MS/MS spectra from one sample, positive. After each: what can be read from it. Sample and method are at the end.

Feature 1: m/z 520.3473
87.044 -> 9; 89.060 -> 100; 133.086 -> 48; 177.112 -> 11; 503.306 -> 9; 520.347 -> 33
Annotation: Likely formula C25H47N5O5 ([M+Na]+, ion C25H47N5NaO5+). Another ion of the same compound would help confirm this. Confidence 0.81. RT = 2.7 min.
Peak formulas, by exact mass: 87.044: C4H7O2+; 520.347: precursor

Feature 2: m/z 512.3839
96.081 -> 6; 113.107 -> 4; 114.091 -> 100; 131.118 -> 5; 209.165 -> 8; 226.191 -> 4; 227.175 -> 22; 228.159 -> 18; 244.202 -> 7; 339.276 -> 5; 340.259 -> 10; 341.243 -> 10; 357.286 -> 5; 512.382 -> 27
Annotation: Formula candidates: C31H50N3O3+ (score 0.84, explains 76%). If right, neutral C31H49N3O3, [M+H]+. Under C31H50N3O3+: peaks explained: 340.259 C18H34N3O3+, 244.202 C12H26N3O2+, 228.159 C12H22NO3+, 227.175 C12H23N2O2+, 209.165 C12H21N2O+, 131.118 C6H15N2O+, 114.091 C6H12NO+, 96.081 C6H10N+. RT = 2.8 min

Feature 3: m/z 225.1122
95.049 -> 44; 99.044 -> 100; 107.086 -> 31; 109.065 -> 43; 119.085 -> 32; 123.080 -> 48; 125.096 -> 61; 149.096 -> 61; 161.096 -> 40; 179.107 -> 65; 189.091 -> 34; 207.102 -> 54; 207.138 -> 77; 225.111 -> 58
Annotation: Composition C12H17O4+; not identified further. A better scan would help confirm this. Confidence 0.97. RT = 2.8 min.
Peak formulas, by exact mass: 95.049: C6H7O+; 99.044: C5H7O2+; 107.086: C8H11+; 109.065: C7H9O+; 119.085: C9H11+; 123.080: C8H11O+; 149.096: C10H13O+ (C2H4O3 lost); 161.096: C11H13O+ (CH2O2 + H2O lost); 179.107: C11H15O2+ (CH2O2 lost); 189.091: C12H13O2+ (2 H2O lost); 207.102: C12H15O3+ (H2O lost); 225.111: precursor

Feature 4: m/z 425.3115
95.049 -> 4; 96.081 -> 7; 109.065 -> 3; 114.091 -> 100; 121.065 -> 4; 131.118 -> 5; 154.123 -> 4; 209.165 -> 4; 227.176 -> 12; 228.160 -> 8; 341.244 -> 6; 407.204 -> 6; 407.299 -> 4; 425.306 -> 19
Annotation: Likely formula C22H40N4O4 ([M+H]+, ion C22H41N4O4+). Confidence 0.73. RT = 2.9 min.
Structure candidates for C22H40N4O4 [M+H]+, most likely first: O=C1CCCCCNC(=O)CCCCCNC(=O)CCCNC(=O)CCCCCN1 (in silico) 8%; CC1CC(=O)NCCCCCC(=O)NCCCCCC(=O)NCCCCCC(=O)N1 (in silico) 3%; none of these 89%
Peak formulas, by exact mass: 96.081: C6H10N+; 114.091: C6H12NO+; 131.118: C6H15N2O+; 154.123: C9H16NO+; 227.176: C12H23N2O2+; 228.160: C12H22NO3+; 341.244: C18H33N2O4+ (C4H8N2 lost)

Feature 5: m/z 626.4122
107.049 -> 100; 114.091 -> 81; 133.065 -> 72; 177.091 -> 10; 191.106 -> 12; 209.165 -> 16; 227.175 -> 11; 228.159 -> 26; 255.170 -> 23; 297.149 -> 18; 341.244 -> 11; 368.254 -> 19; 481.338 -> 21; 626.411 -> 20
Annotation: Fragments with one fitting formula: 114.091 C6H12NO+, 107.049 C7H7O+. RT = 3.2 min

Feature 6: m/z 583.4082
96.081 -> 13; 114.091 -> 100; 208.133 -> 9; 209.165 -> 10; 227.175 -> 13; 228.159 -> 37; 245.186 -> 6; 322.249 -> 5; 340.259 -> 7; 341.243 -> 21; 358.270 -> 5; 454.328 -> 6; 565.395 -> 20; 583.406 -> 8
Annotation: Likely formula C30H54N4O7 ([M+H]+, ion C30H55N4O7+). Confidence 0.79. RT = 3.2 min.
Peak formulas, by exact mass: 96.081: C6H10N+; 114.091: C6H12NO+; 208.133: C12H18NO2+; 209.165: C12H21N2O+; 227.175: C12H23N2O2+; 228.159: C12H22NO3+; 245.186: C12H25N2O3+; 322.249: C18H32N3O2+; 340.259: C18H34N3O3+; 341.243: C18H33N2O4+; 358.270: C18H36N3O4+; 454.328: C24H44N3O5+; 565.395: C30H53N4O6+ (H2O lost); 583.406: precursor

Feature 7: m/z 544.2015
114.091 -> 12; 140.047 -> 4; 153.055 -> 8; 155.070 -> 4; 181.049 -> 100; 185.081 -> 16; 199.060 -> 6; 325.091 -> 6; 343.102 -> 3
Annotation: Tentatively COc1cc(C(=O)OCC2OC(Oc3cc(OC)c(OC)c(OC)c3)C(O)C(O)C2O)cc(OC)c1O or a related isomer (C24H30O13, [M+NH4]+). Likely class: Tannins. Confidence 0.53. RT = 3.3 min.
Structure candidates for C24H30O13 [M+NH4]+, most likely first: COc1cc(C(=O)OCC2OC(Oc3cc(OC)c(OC)c(OC)c3)C(O)C(O)C2O)cc(OC)c1O 38%; none of these 62%
Peak formulas, by exact mass: 153.055: C8H9O3+; 181.049: C9H9O4+; 185.081: C9H13O4+; 199.060: C9H11O5+; 325.091: C15H17O8+

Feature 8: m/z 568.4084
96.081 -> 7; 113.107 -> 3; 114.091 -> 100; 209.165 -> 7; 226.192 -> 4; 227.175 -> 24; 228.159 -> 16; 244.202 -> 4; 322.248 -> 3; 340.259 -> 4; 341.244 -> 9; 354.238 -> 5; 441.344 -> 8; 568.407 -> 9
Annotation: Fragments with one fitting formula: 114.091 C6H12NO+, 96.081 C6H10N+. RT = 3.4 min

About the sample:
Source given for the study: Homo sapiens
Mass spectrometer: Q Exactive
Run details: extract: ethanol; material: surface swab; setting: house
Study: Homechem LCMS data
